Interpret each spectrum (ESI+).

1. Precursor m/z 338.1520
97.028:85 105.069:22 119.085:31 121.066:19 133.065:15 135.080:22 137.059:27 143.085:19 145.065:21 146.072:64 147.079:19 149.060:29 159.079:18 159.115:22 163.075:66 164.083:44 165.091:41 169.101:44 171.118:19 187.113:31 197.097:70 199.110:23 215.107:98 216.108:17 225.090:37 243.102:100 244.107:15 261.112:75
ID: Probably not a sample metabolite as such: calcium adduct ion, CaC18H27O2Na+. Retention time: 567 s.

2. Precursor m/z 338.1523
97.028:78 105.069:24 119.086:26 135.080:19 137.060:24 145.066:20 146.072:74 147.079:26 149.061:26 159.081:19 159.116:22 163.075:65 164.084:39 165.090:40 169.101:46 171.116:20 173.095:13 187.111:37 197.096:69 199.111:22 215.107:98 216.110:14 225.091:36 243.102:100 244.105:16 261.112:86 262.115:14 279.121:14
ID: Probably not a sample metabolite as such: calcium adduct ion, CaC18H27O2Na+. Retention time: 568 s.

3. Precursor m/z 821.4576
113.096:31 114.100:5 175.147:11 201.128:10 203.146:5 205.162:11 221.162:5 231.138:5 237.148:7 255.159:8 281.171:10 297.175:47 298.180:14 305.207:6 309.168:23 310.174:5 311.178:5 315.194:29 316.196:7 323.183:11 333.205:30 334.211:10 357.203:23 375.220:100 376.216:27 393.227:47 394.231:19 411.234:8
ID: Tentative composition C44H69O14+. A better scan would help confirm this. Retention time: 794 s.
Chance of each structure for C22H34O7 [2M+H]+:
Forskolin, C=CC1(C)CC(=O)C2(O)C(C)(O1)C(OC(C)=O)C(O)C1C(C)(C)CCC(O)C12C, p=0.30
Isoforskolin, C=CC1(C)CC(=O)C2(O)C(C)(O1)C(O)C(OC(C)=O)C1C(C)(C)CCC(O)C12C, p=0.08
none of these, p=0.62
Annotated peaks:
113.096 = C7H13O+
175.147 = C13H19+
201.128 = C14H17O+
231.138 = C15H19O2+
237.148 = C14H21O3+
255.159 = C14H23O4+
309.168 = C17H25O5+
311.178 = C24H23+
315.194 = C20H27O3+
333.205 = C20H29O4+
357.203 = C22H29O4+
375.220 = C22H31O5+
393.227 = C22H33O6+

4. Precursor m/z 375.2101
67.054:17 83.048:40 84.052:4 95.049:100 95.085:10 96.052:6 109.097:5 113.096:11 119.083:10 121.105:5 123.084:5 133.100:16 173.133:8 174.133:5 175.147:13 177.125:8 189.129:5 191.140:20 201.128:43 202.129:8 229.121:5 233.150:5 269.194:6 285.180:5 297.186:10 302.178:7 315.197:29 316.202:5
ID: Tentative composition C29H27+. May be an in-source fragment. Much of the strong signal is not assigned to this ion. Retention time: 795 s.

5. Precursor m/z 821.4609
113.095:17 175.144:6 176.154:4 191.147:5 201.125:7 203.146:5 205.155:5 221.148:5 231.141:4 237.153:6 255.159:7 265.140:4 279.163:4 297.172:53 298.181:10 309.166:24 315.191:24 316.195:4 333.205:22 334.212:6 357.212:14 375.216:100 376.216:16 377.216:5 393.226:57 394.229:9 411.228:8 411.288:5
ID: Tentative composition C44H69O14+. Retention time: 796 s.
Annotated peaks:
113.095 = C7H13O+
201.125 = C14H17O+
255.159 = C14H23O4+
265.140 = C15H21O4+
297.172 = C16H25O5+
333.205 = C20H29O4+
357.212 = C15H33O9+
375.216 = C22H31O5+
377.216 = C18H33O8+
393.226 = C22H33O6+
411.228 = C29H31O2+
411.288 = C27H39O3+

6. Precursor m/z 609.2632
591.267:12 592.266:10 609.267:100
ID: Tentative composition C32H42NaO10+. A better scan would help confirm this. Retention time: 1238 s.

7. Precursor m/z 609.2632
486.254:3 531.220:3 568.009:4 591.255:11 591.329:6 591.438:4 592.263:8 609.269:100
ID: Tentative composition C32H42NaO10+. A better scan would help confirm this. Retention time: 1238 s.
Annotated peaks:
531.220 = C26H36NaO10+
591.255 = C32H40NaO9+
609.269 = precursor

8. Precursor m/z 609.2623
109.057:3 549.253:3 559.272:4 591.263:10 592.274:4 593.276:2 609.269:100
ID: Tentative composition C32H42NaO10+. A better scan would help confirm this. Retention time: 1239 s.
Annotated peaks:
549.253 = C32H37O8+
591.263 = C32H40NaO9+
609.269 = precursor

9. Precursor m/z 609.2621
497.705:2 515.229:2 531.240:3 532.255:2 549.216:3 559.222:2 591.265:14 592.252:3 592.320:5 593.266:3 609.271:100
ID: Tentative composition C32H42NaO10+. A better scan would help confirm this. Retention time: 1239 s.

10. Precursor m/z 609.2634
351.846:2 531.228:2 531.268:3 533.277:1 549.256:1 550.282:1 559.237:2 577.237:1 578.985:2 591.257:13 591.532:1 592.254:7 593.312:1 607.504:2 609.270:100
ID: Tentative composition C32H42NaO10+. A better scan would help confirm this. Retention time: 1239 s.
Annotated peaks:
531.228 = C28H35O10+
531.268 = C31H40NaO6+
577.237 = C31H38NaO9+
591.257 = C32H40NaO9+
609.270 = precursor

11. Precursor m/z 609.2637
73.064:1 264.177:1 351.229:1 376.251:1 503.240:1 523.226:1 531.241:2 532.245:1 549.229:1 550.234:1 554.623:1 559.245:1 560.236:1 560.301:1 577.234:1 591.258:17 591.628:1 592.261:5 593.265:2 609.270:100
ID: Tentative composition C32H42NaO10+. A better scan would help confirm this. Retention time: 1240 s.
Annotated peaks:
73.064 = C4H9O+
559.245 = C28H40NaO10+
577.234 = C31H38NaO9+
591.258 = C32H40NaO9+
609.270 = precursor

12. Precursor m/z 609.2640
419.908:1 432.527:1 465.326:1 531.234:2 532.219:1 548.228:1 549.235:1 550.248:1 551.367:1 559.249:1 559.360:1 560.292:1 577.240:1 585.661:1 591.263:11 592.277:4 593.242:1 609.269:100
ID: Tentative composition C32H42NaO10+. A better scan would help confirm this. Retention time: 1242 s.

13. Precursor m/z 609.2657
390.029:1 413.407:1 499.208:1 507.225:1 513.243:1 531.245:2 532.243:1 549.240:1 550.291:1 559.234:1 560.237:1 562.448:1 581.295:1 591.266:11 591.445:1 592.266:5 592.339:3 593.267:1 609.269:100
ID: Tentative composition C32H42NaO10+. A better scan would help confirm this. Retention time: 1242 s.

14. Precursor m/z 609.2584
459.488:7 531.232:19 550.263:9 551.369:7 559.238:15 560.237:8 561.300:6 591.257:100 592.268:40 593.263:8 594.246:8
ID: Tentative composition C32H42NaO10+. A better scan would help confirm this. Retention time: 1242 s.
Annotated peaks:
591.257 = C32H40NaO9+

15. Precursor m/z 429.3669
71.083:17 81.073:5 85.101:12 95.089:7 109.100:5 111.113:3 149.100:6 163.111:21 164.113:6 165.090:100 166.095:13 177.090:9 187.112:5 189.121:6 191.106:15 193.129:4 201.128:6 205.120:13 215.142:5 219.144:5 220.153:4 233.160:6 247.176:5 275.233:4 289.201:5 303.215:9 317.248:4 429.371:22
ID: Tentative composition C29H49O2+. A better scan would help confirm this. Retention time: 1624 s.
Chance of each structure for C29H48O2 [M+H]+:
Cc1c(C)c2c(c(C)c1O)C=CC(C)(CCCC(C)CCCC(C)CCCC(C)C)O2, p=0.22
C=C(C)C(CCC(C)CCCC(C)C)CCC1(C)CCc2c(C)c(O)c(C)c(C)c2O1, p=0.03
none of these, p=0.75
Annotated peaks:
85.101 = C6H13+
109.100 = C8H13+
163.111 = C11H15O+
165.090 = C10H13O2+
177.090 = C11H13O2+
187.112 = C13H15O+
191.106 = C12H15O2+
201.128 = C14H17O+
205.120 = C13H17O2+
215.142 = C15H19O+
429.371 = precursor

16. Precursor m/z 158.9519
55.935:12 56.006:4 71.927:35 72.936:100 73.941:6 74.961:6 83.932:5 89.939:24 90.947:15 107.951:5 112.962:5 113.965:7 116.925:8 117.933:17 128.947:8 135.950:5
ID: Likely inorganic or metal-containing ion. Retention time: 1662 s.

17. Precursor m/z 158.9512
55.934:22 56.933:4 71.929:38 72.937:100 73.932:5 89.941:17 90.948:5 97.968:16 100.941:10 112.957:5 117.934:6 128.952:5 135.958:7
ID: Likely inorganic or metal-containing ion. Retention time: 1663 s.

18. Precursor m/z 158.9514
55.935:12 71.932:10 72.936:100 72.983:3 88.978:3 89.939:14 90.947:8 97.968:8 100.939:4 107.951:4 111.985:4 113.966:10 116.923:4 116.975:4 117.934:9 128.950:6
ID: Likely inorganic or metal-containing ion. Retention time: 1663 s.

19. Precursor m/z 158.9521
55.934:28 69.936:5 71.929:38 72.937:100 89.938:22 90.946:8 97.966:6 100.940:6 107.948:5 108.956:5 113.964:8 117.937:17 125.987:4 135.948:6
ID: Likely inorganic or metal-containing ion. Retention time: 1664 s.

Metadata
Sample origin: Eremophila compacta
Instrument: micrOTOF-Q II
Phylogenetic clade: h10
Material: leaf extract
Setting: eremean
Project: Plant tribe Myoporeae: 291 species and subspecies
Keywords: Eremophila, Scrophulariaceae, Myoporeae, diterpenoid, serrulatane, viscidane
MassIVE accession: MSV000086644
